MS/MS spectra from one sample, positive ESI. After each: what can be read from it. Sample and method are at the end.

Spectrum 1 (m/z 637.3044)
57.0703 592 C4H9+
83.0492 320 C5H7O+
147.1168 509 C11H15+
163.0155 46 C5H8O4P+
227.0478 42
239.0471 200 C11H12O4P+
337.0232 999 C11H15O8P2+
393.0862 452 C15H23O8P2+
413.0541 48 C17H19O8P2+
469.1175 241 C21H27O8P2+
525.1799 581 C25H35O8P2+
526.1858 87
581.2430 979 C29H43O8P2+ loss of C4H8
582.2486 123
637.3022 202 precursor
-> [M+H]+ of C33H50O8P2; best candidate, uncertain: CC(C)(C)c1ccc(OP2(=O)OCC3(CO2)COP(=O)(Oc2ccc(C(C)(C)C)cc2C(C)(C)C)OC3)c(C(C)(C)C)c1. Class: Organic phosphoric acids and derivatives. It comes off at 486 s.
Candidates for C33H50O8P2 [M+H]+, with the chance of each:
- CC(C)(C)c1ccc(OP2(=O)OCC3(CO2)COP(=O)(Oc2ccc(C(C)(C)C)cc2C(C)(C)C)OC3)c(C(C)(C)C)c1, p=64%
- other, p=36%

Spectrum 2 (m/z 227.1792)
55.0548 44 C4H7+
90.9766 312
106.9356 39
126.0551 49
143.0854 80 C11H11+ loss of C6H12
157.1014 77 C12H13+ loss of C5H10
171.1163 165 C13H15+ loss of C4H8
185.1328 84 C14H17+ loss of C3H6
227.1792 999 precursor
-> Ion formula C17H23+; adduct and structure open. It comes off at 487 s.

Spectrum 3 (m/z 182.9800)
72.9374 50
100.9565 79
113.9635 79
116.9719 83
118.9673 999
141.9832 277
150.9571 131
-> Likely inorganic or metal-containing ion. It comes off at 488 s.

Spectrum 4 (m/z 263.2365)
57.0703 270 C4H9+
67.0545 378 C5H7+
69.0702 175 C5H9+
71.0858 167 C5H11+
79.0543 166 C6H7+
81.0700 700 C6H9+
83.0857 216 C6H11+
91.0543 195 C7H7+
93.0699 185 C7H9+
95.0854 631 C7H11+
97.1011 71 C7H13+
105.0699 159 C8H9+
107.0855 248 C8H11+
109.1012 487 C8H13+
119.0855 314 C9H11+
121.1012 250 C9H13+
123.1164 320 C9H15+
133.1007 296 C10H13+
135.1168 166 C10H15+
141.1271 61 C9H17O+
147.1169 212 C11H15+
149.1324 152 C11H17+
161.1323 184 C12H17+
163.1485 151 C12H19+
175.1480 161 C13H19+ loss of C5H12O
189.1635 66 C14H21+ loss of C4H10O
245.2265 699 C18H29+ loss of H2O
263.2365 999 precursor
-> Ion formula C18H31O+; adduct and structure open. Class: Fatty Acyls. It comes off at 488 s.

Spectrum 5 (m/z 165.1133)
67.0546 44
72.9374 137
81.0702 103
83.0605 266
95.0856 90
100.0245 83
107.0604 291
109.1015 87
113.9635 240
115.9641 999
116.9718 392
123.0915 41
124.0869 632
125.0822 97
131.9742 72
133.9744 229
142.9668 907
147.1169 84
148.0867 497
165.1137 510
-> Best ion formula, uncertain: C8H13N4+. Much of the strong signal is not assigned to this ion. It comes off at 489 s.

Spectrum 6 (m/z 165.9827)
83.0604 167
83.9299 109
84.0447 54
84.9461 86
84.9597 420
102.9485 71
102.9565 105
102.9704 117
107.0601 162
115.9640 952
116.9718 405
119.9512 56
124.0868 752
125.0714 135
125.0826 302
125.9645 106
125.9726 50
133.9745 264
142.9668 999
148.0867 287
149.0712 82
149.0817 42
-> Likely inorganic or metal-containing ion. It comes off at 492 s.

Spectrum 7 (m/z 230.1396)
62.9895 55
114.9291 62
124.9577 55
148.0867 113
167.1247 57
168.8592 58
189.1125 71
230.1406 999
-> Ion formula C12H16N5+; adduct and structure open. This scan alone may not settle the call. It comes off at 492 s.

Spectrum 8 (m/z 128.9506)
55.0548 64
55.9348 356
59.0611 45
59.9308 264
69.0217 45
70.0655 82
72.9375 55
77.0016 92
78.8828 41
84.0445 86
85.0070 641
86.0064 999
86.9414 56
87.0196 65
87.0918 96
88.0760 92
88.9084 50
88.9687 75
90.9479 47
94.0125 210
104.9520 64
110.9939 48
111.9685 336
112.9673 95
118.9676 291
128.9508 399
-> Likely inorganic or metal-containing ion. This scan alone may not settle the call. It comes off at 493 s.

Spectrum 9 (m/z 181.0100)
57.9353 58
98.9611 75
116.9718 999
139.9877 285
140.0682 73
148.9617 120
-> Likely inorganic or metal-containing ion. It comes off at 495 s.

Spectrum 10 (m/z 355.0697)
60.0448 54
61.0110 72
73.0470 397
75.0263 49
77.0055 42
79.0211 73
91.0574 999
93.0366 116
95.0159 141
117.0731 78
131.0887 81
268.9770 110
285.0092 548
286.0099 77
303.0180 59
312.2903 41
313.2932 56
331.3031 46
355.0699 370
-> Likely siloxane background ion. It comes off at 496 s.

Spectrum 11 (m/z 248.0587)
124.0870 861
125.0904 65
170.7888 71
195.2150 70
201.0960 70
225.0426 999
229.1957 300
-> Likely siloxane background ion. It comes off at 497 s.

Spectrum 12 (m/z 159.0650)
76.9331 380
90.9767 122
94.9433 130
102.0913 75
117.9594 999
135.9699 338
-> Likely inorganic or metal-containing ion. It comes off at 497 s.

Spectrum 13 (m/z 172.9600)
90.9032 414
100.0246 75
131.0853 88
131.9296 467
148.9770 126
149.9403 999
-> Likely inorganic or metal-containing ion. It comes off at 498 s.

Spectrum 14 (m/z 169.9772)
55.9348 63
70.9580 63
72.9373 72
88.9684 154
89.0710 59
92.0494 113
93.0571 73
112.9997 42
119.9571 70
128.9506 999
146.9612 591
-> Likely inorganic or metal-containing ion. It comes off at 498 s.

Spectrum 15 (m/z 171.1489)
55.0547 37 C4H7+
72.0446 586 C3H6NO+ loss of C6H13N
72.9373 79
83.0855 198 C6H11+ loss of C3H8N2O
89.0709 802 C3H9N2O+ loss of C6H10
116.9721 138
130.9664 41
147.9447 35
148.9767 171
171.1490 999 precursor
-> [M+H]+ of C9H18N2O; best candidate, uncertain: 3-Cyclohexyl-1,1-dimethylurea, CN(C)C(=O)NC1CCCCC1. It comes off at 504 s.
Candidates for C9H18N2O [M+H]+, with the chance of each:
- 3-Cyclohexyl-1,1-dimethylurea, CN(C)C(=O)NC1CCCCC1, p=59%
- other, p=41%

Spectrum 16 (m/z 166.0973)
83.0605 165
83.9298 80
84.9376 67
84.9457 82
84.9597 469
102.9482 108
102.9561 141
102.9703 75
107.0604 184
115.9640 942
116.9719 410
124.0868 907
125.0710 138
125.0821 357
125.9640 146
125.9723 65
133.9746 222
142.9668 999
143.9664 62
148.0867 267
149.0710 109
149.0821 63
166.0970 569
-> C8H12N3O+; most likely C8H11N3O as [M+H]+. No structure assigned. Much of the strong signal is not assigned to this ion. It comes off at 504 s.

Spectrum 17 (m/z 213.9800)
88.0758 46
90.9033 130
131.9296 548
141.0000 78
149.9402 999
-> Likely inorganic or metal-containing ion. It comes off at 505 s.

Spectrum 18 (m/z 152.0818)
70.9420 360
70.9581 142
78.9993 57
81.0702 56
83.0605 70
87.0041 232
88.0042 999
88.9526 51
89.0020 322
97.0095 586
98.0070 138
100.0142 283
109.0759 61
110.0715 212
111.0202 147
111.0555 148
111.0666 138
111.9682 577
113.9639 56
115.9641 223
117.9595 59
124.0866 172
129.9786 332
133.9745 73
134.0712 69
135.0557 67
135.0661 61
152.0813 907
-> Best ion formula, uncertain: C7H10N3O+. It comes off at 506 s.

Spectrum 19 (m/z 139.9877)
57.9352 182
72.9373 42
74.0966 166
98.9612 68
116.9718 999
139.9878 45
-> Likely inorganic or metal-containing ion. This scan alone may not settle the call. It comes off at 509 s.

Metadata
Source: Mus musculus
Mass spectrometer: Q Exactive
Treatment: MV
Extract: methanol-water (1:1)
Method: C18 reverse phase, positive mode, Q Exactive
Strain: C57BL/6N
Material: stool
Sleep: ad libitum
Latitude and longitude as deposited: 42.06 N, 87.67 W
Time: surgery
Dataset: ONR Primary - Stool
